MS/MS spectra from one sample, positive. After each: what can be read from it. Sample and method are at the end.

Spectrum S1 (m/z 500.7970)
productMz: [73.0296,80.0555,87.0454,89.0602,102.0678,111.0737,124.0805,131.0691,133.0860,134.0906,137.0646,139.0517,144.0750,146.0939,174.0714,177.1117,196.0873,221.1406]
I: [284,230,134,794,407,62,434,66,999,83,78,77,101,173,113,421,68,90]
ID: By mass alone: 89.0602 C4H9O2+. Possible markers: 89.0602 (polyethylene glycol unit). RT 4.5 min.

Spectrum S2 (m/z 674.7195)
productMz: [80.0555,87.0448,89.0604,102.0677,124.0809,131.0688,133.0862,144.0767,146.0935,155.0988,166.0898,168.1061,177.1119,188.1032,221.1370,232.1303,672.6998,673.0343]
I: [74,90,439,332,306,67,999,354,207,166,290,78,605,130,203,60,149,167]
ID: Not annotated. RT 4.5 min.

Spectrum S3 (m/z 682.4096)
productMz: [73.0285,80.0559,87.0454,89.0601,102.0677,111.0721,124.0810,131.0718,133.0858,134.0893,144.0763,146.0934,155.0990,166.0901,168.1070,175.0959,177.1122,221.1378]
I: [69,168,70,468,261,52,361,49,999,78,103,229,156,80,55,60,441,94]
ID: By mass alone: 89.0601 C4H9O2+, 73.0285 C3H5O2+. Possible markers: 89.0601 (polyethylene glycol unit). RT 4.5 min.

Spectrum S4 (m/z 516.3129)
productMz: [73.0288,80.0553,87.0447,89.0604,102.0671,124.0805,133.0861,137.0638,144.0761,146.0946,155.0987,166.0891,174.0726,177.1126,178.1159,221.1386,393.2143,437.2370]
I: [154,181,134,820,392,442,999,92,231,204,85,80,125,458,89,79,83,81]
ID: By mass alone: 87.0447 C4H7O2+, 73.0288 C3H5O2+. RT 4.5 min.

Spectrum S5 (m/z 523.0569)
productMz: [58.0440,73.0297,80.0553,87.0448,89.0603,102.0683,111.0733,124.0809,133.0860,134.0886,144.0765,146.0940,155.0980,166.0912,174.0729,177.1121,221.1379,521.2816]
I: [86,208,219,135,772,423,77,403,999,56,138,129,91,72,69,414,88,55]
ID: By mass alone: 89.0603 C4H9O2+. Possible markers: 89.0603 (polyethylene glycol unit). RT 4.5 min.

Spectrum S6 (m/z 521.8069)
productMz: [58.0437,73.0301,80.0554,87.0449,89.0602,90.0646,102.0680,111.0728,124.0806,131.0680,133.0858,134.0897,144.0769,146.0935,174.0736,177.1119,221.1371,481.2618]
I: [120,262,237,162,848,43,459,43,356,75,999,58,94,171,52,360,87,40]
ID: By mass alone: 89.0602 C4H9O2+. Possible markers: 89.0602 (polyethylene glycol unit). RT 4.5 min.

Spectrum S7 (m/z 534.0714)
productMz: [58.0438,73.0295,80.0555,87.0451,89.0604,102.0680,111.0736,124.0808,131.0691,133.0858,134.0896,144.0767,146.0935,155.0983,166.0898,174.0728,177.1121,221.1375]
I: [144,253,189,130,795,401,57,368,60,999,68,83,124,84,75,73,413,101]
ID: No confident match or formula. RT 4.5 min.

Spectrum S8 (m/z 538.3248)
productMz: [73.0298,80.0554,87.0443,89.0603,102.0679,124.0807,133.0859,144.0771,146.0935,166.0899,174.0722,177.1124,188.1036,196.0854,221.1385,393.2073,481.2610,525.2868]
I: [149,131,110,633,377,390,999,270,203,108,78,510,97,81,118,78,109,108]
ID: By mass alone: 89.0603 C4H9O2+, 87.0443 C4H7O2+. Possible markers: 89.0603 (polyethylene glycol unit). RT 4.5 min.

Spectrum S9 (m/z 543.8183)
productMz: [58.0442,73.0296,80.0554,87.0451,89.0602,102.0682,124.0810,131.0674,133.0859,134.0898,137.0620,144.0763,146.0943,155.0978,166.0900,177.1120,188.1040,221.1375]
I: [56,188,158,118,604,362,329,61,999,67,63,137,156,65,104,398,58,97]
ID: By mass alone: 89.0602 C4H9O2+. Possible markers: 89.0602 (polyethylene glycol unit). RT 4.5 min.

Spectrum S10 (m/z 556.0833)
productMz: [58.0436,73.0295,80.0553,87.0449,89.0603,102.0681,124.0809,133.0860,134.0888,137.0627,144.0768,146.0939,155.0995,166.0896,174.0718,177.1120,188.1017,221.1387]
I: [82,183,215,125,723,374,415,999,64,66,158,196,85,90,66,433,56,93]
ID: By mass alone: 89.0603 C4H9O2+. Possible markers: 89.0603 (polyethylene glycol unit). RT 4.5 min.

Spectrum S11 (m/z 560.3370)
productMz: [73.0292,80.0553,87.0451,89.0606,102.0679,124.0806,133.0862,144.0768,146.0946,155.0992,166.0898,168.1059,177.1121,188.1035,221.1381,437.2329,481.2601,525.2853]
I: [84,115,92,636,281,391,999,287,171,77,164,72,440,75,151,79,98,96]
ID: No confident match or formula. RT 4.5 min.

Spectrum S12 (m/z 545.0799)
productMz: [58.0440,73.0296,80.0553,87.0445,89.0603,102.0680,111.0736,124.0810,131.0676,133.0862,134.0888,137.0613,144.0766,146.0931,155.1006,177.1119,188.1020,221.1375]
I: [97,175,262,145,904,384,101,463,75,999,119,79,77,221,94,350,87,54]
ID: By mass alone: 89.0603 C4H9O2+, 87.0445 C4H7O2+. Possible markers: 89.0603 (polyethylene glycol unit). RT 4.5 min.

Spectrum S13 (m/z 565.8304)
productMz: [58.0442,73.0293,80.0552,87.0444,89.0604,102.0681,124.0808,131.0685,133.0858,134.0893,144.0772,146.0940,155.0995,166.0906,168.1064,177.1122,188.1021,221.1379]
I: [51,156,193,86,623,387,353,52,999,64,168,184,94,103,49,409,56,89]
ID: By mass alone: 87.0444 C4H7O2+. RT 4.5 min.

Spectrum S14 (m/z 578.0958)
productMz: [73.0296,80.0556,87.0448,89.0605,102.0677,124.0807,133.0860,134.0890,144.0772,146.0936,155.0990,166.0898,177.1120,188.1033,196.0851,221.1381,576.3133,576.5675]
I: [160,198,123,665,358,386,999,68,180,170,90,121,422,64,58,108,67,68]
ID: Unknown. RT 4.6 min.

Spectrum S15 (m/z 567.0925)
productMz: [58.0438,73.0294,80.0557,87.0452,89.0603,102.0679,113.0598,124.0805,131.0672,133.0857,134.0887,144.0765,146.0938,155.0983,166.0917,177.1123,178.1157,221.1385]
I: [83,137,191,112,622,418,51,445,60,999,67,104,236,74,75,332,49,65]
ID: By mass alone: 113.0598 C6H9O2+, 89.0603 C4H9O2+. Possible markers: 89.0603 (polyethylene glycol unit). RT 4.6 min.

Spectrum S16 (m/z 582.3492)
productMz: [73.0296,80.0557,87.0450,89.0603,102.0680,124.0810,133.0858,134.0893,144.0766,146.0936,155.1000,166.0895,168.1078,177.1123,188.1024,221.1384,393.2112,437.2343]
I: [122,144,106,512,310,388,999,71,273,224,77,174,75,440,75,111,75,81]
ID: By mass alone: 89.0603 C4H9O2+. Possible markers: 89.0603 (polyethylene glycol unit). RT 4.6 min.

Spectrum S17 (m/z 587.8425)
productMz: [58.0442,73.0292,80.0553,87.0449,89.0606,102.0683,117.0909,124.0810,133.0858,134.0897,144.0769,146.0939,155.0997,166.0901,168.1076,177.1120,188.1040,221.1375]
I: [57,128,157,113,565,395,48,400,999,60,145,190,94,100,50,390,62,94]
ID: No confident match or formula. RT 4.6 min.

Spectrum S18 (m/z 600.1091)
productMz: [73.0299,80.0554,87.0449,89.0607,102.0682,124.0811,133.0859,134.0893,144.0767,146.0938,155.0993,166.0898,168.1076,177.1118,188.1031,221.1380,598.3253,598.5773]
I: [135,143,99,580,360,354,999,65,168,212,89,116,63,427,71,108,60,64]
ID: No confident match or formula. RT 4.6 min.

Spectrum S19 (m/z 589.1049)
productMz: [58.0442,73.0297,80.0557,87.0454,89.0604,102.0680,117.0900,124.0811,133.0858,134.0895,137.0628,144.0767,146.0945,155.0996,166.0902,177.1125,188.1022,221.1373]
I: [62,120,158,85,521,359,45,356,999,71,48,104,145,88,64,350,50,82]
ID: Unknown. RT 4.6 min.

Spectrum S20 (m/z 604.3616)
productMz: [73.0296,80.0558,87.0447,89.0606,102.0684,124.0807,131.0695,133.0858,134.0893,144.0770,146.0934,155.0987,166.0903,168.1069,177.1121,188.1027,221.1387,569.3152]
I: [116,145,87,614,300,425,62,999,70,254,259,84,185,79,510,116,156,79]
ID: By mass alone: 87.0447 C4H7O2+. RT 4.6 min.

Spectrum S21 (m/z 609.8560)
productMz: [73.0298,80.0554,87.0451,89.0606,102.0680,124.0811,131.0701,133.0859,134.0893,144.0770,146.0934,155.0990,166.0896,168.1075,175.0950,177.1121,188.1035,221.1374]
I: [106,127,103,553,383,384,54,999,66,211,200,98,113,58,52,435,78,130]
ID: No confident match or formula. RT 4.6 min.

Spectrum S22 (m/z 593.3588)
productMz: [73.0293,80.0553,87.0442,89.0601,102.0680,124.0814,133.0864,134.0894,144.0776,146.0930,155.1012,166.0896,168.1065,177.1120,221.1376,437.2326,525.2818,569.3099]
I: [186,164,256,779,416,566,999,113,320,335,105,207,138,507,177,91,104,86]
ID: By mass alone: 89.0601 C4H9O2+, 87.0442 C4H7O2+. Possible markers: 89.0601 (polyethylene glycol unit). RT 4.6 min.

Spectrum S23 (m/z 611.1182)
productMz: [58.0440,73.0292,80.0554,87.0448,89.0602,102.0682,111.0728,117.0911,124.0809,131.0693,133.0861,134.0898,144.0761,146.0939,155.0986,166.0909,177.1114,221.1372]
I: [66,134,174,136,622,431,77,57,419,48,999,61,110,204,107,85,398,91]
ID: By mass alone: 117.0911 C6H13O2+, 89.0602 C4H9O2+. Possible markers: 89.0602 (polyethylene glycol unit). RT 4.6 min.

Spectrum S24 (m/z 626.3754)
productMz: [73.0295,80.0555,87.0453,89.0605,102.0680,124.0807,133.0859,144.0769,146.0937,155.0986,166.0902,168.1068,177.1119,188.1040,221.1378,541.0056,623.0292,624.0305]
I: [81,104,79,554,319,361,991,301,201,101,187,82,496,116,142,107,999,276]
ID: Unassigned. RT 4.6 min.

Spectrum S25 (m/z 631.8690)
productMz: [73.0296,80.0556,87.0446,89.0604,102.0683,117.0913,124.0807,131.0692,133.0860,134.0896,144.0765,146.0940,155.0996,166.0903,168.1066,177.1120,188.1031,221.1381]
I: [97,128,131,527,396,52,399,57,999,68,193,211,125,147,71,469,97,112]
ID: By mass alone: 117.0913 C6H13O2+, 87.0446 C4H7O2+. RT 4.6 min.

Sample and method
Sample origin: Homo sapiens
Instrument: impact
Study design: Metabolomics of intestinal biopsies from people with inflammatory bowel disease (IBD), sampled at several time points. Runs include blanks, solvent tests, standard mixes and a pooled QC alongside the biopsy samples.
Clinical group: inflammatory bowel disease
Material: intestinal biopsy
Keywords: IBD, Biopsy, GNPS, metabolomics
